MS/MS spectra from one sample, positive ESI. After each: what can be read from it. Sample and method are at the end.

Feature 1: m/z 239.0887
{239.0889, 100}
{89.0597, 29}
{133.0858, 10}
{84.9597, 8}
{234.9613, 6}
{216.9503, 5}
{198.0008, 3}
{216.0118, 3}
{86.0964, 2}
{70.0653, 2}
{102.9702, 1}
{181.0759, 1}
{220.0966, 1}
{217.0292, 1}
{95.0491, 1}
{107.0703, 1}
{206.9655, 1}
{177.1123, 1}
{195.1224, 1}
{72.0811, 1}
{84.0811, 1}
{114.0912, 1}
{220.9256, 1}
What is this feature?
Fragments with one fitting formula: 133.0858 C6H13O3+, 89.0597 C4H9O2+, 86.0964 C5H12N+, 70.0653 C4H8N+. Retention 2.5 min.

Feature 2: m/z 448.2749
{87.0440, 100} (C4H7O2+)
{89.0597, 22} (C4H9O2+)
{131.0702, 17} (C6H11O3+)
{113.0595, 14} (C6H9O2+)
{133.0858, 11} (C6H13O3+)
{95.0490, 6} (C6H7O+)
{219.1224, 5} (C10H19O5+)
{70.0654, 5}
{73.0286, 4} (C3H5O2+)
{175.0968, 4} (C8H15O4+)
{73.0649, 4}
{157.0862, 4}
{117.0913, 3}
{72.0810, 3}
{86.0965, 3}
{201.1121, 3}
{177.1119, 3}
{59.0495, 3}
{69.0337, 3}
{329.1468, 2}
{395.2276, 2}
{116.0704, 2}
{88.0476, 2}
{187.1077, 2}
Annotation?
Tentative composition C18H42NO11+. Retention 2.4 min.

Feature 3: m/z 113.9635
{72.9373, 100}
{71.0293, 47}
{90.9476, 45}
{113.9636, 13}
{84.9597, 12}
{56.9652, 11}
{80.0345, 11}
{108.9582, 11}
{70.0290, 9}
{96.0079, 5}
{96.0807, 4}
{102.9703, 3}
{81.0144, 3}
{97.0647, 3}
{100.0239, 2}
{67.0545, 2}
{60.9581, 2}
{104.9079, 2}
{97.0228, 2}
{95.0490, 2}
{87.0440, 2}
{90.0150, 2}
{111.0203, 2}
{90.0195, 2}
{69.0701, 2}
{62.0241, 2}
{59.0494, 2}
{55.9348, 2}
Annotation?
Reads as iron adduct ion (FeC2H4NO+). Retention 2.5 min.

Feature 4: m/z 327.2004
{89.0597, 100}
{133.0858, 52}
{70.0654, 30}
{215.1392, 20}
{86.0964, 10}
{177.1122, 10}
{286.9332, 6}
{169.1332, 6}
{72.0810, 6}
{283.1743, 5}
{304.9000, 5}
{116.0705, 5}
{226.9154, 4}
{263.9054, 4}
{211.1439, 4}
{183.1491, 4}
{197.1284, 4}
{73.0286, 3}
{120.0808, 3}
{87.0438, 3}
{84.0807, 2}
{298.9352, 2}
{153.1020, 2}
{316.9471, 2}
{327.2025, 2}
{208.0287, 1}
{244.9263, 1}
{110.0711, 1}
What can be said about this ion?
Fragments with one fitting formula: 133.0858 C6H13O3+, 89.0597 C4H9O2+, 86.0964 C5H12N+, 72.0810 C4H10N+, 70.0654 C4H8N+. Retention 2.5 min.

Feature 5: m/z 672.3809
{213.1232, 100} (C10H17N2O3+)
{70.0653, 26} (C4H8N+)
{116.0705, 12} (C5H10NO2+)
{216.1230, 10} (C10H18NO4+)
{297.1801, 9} (C15H25N2O4+)
{279.1696, 7} (C15H23N2O3+)
{325.1750, 6} (C16H25N2O5+)
{214.1267, 5}
{198.1123, 5} (C10H16NO3+)
{312.1908, 5} (C15H26N3O4+)
{406.2336, 5} (C21H32N3O5+)
{307.1642, 4} (C16H23N2O4+)
{249.1595, 4} (C14H21N2O2+)
{197.1283, 4}
{277.1539, 3}
{180.1016, 3}
{424.2442, 3}
{315.1908, 3}
{72.0810, 2}
{376.2227, 2}
{234.1335, 2}
{169.1336, 2}
{343.1862, 2}
{199.1436, 1}
{171.1490, 1}
{442.2550, 1}
Best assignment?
Tentative composition C31H54N5O11+. Another ion of the same compound would help confirm this. Retention 2.4 min.

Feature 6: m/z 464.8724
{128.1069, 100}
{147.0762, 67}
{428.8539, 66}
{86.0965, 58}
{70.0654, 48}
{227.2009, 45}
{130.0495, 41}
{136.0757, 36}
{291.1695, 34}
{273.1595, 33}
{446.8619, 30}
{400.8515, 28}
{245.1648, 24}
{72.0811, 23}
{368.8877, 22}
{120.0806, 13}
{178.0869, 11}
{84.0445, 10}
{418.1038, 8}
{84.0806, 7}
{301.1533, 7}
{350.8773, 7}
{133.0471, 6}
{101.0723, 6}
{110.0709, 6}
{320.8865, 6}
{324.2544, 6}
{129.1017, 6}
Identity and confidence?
Losses from the precursor: H2O to 446.8619. Fragments with one fitting formula: 147.0762 C5H11N2O3+, 136.0757 C8H10NO+, 130.0495 C5H8NO3+, 120.0806 C8H10N+, 110.0709 C5H8N3+, 86.0965 C5H12N+, 84.0806 C5H10N+, 84.0445 C4H6NO+, 72.0811 C4H10N+, 70.0654 C4H8N+. Retention 2.5 min.

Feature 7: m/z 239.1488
{89.0597, 100} (C4H9O2+ (piece *CCOCCO))
{133.0857, 32} (C6H13O3+ (piece *CCOCCOCCO))
{84.9597, 30}
{234.9613, 24}
{216.9502, 20}
{198.0007, 12}
{216.0114, 11}
{70.0654, 9}
{86.0966, 7}
{239.1461, 5} (C10H23O6+ precursor)
{102.9704, 5}
{181.0756, 4}
{177.1117, 4} (C8H17O4+ (piece *CCOCCOCCOCCO))
{84.0808, 4}
{206.9660, 4}
{217.0290, 4}
{114.0912, 4}
{188.9554, 4}
{220.0967, 4}
{95.0492, 3}
{90.0630, 3}
{164.0704, 3}
{220.9256, 3}
{195.1227, 3}
{72.0810, 3}
{107.0702, 3}
{194.0803, 3}
{215.9198, 2}
Identity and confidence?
[M+H]+ of C10H22O6, probably pentaethylene glycol, OCCOCCOCCOCCOCCO. Class: Organooxygen compounds. Retention 2.5 min.
Chance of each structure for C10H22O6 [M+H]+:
- pentaethylene glycol, OCCOCCOCCOCCOCCO: 0.85
- something else: 0.15

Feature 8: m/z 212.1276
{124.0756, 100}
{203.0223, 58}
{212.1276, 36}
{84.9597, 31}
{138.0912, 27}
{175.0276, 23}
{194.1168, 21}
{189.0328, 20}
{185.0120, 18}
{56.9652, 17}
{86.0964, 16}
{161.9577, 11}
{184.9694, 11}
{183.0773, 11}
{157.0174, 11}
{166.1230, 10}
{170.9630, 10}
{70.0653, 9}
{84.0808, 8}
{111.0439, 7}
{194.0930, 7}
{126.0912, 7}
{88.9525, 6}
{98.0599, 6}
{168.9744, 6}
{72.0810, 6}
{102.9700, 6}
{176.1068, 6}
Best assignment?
The ion is C11H18NO3+. Retention 2.5 min.

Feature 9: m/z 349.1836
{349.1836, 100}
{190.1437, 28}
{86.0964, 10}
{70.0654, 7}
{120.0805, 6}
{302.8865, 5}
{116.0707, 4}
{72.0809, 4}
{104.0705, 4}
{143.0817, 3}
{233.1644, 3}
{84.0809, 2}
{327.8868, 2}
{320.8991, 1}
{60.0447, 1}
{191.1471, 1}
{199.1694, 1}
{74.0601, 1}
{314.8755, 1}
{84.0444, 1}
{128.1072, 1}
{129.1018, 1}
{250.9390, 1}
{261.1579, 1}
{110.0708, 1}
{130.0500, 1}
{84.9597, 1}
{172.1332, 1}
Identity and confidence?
Fragments with one fitting formula: 143.0817 C6H11N2O2+, 120.0805 C8H10N+, 116.0707 C5H10NO2+, 104.0705 C4H10NO2+, 86.0964 C5H12N+, 84.0809 C5H10N+, 72.0809 C4H10N+, 70.0654 C4H8N+. Retention 2.4 min.

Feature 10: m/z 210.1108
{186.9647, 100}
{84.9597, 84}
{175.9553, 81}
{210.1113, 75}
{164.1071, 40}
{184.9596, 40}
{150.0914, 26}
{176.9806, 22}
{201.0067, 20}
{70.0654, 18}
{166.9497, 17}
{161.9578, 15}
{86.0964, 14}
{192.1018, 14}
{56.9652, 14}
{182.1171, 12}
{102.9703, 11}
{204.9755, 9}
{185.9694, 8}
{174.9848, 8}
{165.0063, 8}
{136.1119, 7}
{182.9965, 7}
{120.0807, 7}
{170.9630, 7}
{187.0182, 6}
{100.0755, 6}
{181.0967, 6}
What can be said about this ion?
Losses from the precursor: CO to 182.1171. Fragments with one fitting formula: 164.1071 C10H14NO+, 150.0914 C9H12NO+, 136.1119 C9H14N+, 120.0807 C8H10N+, 86.0964 C5H12N+, 70.0654 C4H8N+. Retention 2.5 min.

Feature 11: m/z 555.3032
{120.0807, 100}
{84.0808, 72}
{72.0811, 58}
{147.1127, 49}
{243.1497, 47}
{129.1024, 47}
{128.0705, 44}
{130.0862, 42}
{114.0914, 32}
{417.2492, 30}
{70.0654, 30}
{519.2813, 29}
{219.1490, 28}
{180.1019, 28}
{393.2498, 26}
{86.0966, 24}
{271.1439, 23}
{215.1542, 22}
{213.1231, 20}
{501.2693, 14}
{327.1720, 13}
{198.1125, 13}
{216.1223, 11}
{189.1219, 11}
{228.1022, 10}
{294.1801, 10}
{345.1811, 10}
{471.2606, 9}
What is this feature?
Losses from the precursor: 2 H2O to 519.2813, C6H10O5 to 393.2498. Fragments with one fitting formula: 147.1127 C6H15N2O2+, 129.1024 C6H13N2O+, 120.0807 C8H10N+, 114.0914 C6H12NO+, 86.0966 C5H12N+, 84.0808 C5H10N+, 72.0811 C4H10N+, 70.0654 C4H8N+. Retention 2.6 min.

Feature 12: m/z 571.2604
{86.0964, 100} (C5H12N+)
{128.1069, 56} (C7H14NO+)
{228.1348, 23} (C10H18N3O3+)
{183.1127, 21} (C9H15N2O2+)
{270.1447, 20} (C12H20N3O4+)
{70.0654, 11} (C4H8N+)
{227.2012, 10} (C14H27O2+)
{296.1229, 9} (C13H18N3O5+)
{213.1243, 9} (C10H17N2O3+)
{197.1285, 8} (C10H17N2O2+)
{253.1186, 8} (C12H17N2O4+)
{116.0706, 8} (C5H10NO2+)
{136.0760, 8} (C8H10NO+)
{224.1398, 6} (C11H18N3O2+)
{211.1062, 6}
{212.1276, 6} (C11H18NO3+)
{413.2558, 6} (C23H33N4O3+)
{128.0705, 6} (C6H10NO2+)
{84.0808, 6} (C5H10N+)
{326.1696, 6} (C15H24N3O5+)
{237.0842, 5}
{87.0552, 5} (C3H7N2O+)
{87.0999, 5}
{329.1532, 5} (C23H21O2+)
{123.8691, 5}
{96.0445, 5} (C5H6NO+)
{216.0682, 5}
{362.3876, 5}
Which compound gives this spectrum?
Tentative composition C25H39N4O11+. Another ion of the same compound would help confirm this. Retention 2.6 min.

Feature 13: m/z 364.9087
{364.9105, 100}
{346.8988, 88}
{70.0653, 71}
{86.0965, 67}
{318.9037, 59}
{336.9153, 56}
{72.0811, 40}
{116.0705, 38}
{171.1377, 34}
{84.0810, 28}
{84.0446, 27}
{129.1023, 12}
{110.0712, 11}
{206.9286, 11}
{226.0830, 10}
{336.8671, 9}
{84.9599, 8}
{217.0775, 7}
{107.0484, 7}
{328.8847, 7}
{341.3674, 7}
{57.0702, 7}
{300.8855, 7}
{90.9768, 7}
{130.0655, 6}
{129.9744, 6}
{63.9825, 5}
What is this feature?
Likely inorganic or metal-containing ion. A better scan would help confirm this. Retention 2.5 min.

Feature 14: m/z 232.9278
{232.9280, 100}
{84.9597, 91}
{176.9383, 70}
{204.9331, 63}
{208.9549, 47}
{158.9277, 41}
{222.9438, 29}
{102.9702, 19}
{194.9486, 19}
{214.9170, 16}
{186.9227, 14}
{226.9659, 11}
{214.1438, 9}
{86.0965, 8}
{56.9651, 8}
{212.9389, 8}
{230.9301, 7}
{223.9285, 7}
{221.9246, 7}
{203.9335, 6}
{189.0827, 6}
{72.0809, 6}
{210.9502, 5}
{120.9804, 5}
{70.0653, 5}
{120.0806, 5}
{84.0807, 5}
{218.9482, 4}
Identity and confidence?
Likely inorganic or metal-containing ion. Retention 2.5 min.

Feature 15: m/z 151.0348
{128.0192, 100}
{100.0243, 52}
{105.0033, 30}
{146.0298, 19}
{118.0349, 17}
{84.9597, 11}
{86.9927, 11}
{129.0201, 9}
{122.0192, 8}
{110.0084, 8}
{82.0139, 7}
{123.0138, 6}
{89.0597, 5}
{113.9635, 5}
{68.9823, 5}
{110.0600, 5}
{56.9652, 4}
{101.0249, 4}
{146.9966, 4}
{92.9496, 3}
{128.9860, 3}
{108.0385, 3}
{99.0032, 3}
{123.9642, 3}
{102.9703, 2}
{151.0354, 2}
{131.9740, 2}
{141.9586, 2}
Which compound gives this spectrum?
Reads as magnesium adduct ion (MgC5H7N2O2+). A better scan would help confirm this. Retention 2.5 min.

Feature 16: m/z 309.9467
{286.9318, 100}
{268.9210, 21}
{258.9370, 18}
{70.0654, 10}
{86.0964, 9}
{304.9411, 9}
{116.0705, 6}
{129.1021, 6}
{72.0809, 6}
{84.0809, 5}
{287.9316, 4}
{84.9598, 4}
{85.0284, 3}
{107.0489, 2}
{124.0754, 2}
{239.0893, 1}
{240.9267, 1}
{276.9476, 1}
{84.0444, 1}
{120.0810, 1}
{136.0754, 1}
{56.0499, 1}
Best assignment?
Likely inorganic or metal-containing ion. Retention 2.6 min.

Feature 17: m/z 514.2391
{128.1069, 100} (C7H14NO+)
{86.0964, 66} (C5H12N+)
{182.0811, 56} (C9H12NO3+)
{195.1126, 44} (C10H15N2O2+)
{239.1025, 38} (C11H15N2O4+)
{136.0756, 30} (C8H10NO+)
{213.1232, 29} (C10H17N2O3+)
{139.1228, 23} (C8H15N2+)
{167.1178, 22} (C9H15N2O+)
{185.1283, 19} (C9H17N2O2+)
{165.0545, 16} (C9H9O3+)
{394.1972, 16} (C19H28N3O6+)
{193.0969, 15} (C10H13N2O2+)
{171.1127, 13} (C8H15N2O2+)
{352.1866, 11} (C17H26N3O5+)
{317.1127, 10}
{281.1126, 10} (C13H17N2O5+)
{157.1335, 7} (C8H17N2O+)
{110.0963, 7} (C7H12N+)
{269.1490, 7} (C13H21N2O4+)
{430.1970, 6} (C22H28N3O6+)
{230.1386, 6} (C11H20NO4+)
{376.1865, 5} (C19H26N3O5+)
{72.0446, 5} (C3H6NO+)
{143.1179, 5} (C7H15N2O+)
{221.1282, 4} (C12H17N2O2+)
{83.0604, 4} (C4H7N2+)
{212.1280, 4}
What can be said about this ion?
C23H36N3O10+; most likely C23H35N3O10 as [M+H]+. No structure assigned. Retention 2.5 min.

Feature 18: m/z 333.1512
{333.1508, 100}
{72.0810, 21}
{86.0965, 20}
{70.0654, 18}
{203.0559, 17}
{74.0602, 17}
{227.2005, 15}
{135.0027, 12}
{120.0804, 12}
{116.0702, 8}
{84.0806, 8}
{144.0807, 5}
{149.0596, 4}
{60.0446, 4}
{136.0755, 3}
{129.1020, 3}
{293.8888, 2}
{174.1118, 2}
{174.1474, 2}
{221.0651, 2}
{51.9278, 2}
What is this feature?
Fragments with one fitting formula: 120.0804 C8H10N+, 116.0702 C5H10NO2+, 86.0965 C5H12N+, 84.0806 C5H10N+, 74.0602 C3H8NO+, 72.0810 C4H10N+, 70.0654 C4H8N+, 60.0446 C2H6NO+. Retention 2.5 min.

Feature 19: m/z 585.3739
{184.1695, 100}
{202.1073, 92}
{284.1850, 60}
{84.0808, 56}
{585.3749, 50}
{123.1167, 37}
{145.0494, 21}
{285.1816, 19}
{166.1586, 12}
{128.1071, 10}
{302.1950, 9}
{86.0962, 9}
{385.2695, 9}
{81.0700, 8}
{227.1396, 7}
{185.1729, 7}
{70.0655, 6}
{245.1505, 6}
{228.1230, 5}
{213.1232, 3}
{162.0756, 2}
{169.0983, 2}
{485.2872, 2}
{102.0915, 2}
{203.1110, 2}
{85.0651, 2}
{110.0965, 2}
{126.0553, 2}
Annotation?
Ranked ion formulas (unconfirmed): C30H53N2O9+ (97% of fragment height). Fragments with one fitting formula: 166.1586 C11H20N+, 128.1071 C7H14NO+, 123.1167 C9H15+, 86.0962 C5H12N+, 84.0808 C5H10N+, 81.0700 C6H9+, 70.0655 C4H8N+. Retention 2.5 min.

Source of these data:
MS platform: Q Exactive
Study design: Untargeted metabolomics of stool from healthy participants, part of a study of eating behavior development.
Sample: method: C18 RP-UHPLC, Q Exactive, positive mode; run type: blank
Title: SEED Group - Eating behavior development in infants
Tags: Metabolomics
Repository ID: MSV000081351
